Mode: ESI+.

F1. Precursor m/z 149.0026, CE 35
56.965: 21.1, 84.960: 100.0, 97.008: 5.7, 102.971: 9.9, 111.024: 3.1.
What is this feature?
Likely calcium adduct ion: CaC5H5N2O+. The spectrum may be mixed. RT 6.2 min.

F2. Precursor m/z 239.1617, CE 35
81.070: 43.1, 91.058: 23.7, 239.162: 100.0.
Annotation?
Reads as siloxane background ion. This scan alone may not settle the call. The spectrum may be mixed. RT 6.2 min.

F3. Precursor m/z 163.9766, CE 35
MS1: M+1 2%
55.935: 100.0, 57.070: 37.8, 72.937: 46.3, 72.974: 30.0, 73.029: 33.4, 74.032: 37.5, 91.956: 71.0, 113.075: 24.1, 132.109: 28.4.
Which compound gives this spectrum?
Reads as inorganic or metal-containing ion. RT 6.2 min.

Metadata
Source: Vibrio cholerae
Mass spectrometer: Thermo Fusion Orbitrap
Run details: method: rp pos; strain: N16961 background; material: bacterial cells; factor: mutanat; sample source: Bacterial origin
Data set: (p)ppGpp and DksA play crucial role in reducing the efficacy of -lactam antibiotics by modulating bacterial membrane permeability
